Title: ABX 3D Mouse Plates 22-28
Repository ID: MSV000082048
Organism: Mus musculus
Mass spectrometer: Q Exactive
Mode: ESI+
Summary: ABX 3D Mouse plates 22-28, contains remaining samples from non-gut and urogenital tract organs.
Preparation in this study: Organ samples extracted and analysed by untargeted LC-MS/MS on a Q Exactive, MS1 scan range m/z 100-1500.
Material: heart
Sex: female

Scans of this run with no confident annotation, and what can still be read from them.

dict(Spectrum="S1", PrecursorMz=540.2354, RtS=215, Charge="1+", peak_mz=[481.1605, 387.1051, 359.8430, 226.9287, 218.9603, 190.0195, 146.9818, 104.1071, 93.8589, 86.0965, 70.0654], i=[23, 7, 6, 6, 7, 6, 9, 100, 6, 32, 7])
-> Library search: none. No confident formula. Small ions: 104.1071 C5H14NO+, 86.0965 C5H12N+, 70.0654 C4H8N+. Commonly read as 104.1071 (choline), 86.0965 (leucine or isoleucine immonium), though other structures fit.

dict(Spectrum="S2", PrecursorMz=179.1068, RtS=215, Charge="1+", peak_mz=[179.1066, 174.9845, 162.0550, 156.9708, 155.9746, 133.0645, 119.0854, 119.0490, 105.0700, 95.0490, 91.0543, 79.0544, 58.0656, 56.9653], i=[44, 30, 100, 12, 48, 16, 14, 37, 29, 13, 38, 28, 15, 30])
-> The ion is C11H15O2+.

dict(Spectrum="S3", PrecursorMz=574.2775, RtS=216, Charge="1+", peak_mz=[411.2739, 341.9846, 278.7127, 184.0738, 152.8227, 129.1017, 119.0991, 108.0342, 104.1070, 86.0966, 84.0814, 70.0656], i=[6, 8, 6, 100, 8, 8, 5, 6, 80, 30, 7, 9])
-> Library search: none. Tentative formulas, best first: C27H45NO10P+ (score 0.44, explains 77%). Small ions: 104.1070 C5H14NO+, 86.0966 C5H12N+, 84.0814 C5H10N+, 70.0656 C4H8N+. Commonly read as 104.1070 (choline), though other structures fit.

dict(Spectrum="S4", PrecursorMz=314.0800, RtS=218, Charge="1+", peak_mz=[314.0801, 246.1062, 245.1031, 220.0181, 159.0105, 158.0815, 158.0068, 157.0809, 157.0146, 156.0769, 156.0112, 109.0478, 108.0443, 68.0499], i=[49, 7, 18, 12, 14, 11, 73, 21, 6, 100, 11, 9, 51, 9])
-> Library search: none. No confident formula. Small ions: 158.0815 C7H12NO3+, 156.0769 C6H10N3O2+, 108.0443 C6H6NO+, 68.0499 C4H6N+.

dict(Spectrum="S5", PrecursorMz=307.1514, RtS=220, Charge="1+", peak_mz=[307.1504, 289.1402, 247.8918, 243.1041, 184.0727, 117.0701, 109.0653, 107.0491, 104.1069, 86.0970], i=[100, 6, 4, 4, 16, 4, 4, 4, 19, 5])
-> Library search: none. No confident formula. Neutral losses: H2O to 289.1402. Small ions: 117.0701 C9H9+, 109.0653 C7H9O+, 107.0491 C7H7O+, 104.1069 C5H14NO+, 86.0970 C5H12N+. Commonly read as 104.1069 (choline), though other structures fit.

dict(Spectrum="S6", PrecursorMz=194.1175, RtS=221, Charge="1+", peak_mz=[194.1176, 136.0472, 135.0441, 133.1014, 107.0492, 79.0545, 58.0656], i=[100, 2, 64, 2, 4, 1, 19], assignment=["C11H16NO2+ precursor", "", "C8H7O2+ (C3H9N lost)", "", "C7H7O+ (C4H9NO lost)", "", "C3H8N+ (C8H8O2 lost)"])
-> Tentatively (4-carboxyphenyl)methyl-trimethylazanium, C[N+](C)(C)Cc1ccc(C(=O)O)cc1 (C11H16NO2, [M]+). Estimated probability 0.57.
Possible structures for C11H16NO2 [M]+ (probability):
(4-carboxyphenyl)methyl-trimethylazanium, C[N+](C)(C)Cc1ccc(C(=O)O)cc1 0.57
(3-carboxyphenyl)methyl-trimethylazanium, C[N+](C)(C)Cc1cccc(C(=O)O)c1 0.06
something else 0.37

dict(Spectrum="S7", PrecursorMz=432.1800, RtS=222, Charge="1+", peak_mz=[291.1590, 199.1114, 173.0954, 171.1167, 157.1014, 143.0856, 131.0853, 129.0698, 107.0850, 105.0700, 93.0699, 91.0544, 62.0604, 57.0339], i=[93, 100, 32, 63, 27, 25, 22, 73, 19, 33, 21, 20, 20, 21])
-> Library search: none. No confident formula. Small ions: 171.1167 C13H15+, 157.1014 C12H13+, 143.0856 C11H11+, 131.0853 C10H11+, 129.0698 C10H9+, 107.0850 C8H11+, 105.0700 C8H9+, 93.0699 C7H9+, 91.0544 C7H7+, 62.0604 C2H8NO+, 57.0339 C3H5O+. Commonly read as 91.0544 (benzyl or tropylium), though other structures fit.

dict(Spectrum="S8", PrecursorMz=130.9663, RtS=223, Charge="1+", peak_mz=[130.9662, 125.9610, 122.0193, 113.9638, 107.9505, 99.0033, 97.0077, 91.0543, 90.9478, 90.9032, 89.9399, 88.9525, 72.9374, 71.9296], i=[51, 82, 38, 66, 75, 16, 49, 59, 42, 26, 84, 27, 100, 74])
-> Reads as iron adduct ion (FeC2H5NO2+). Estimated probability 0.97.
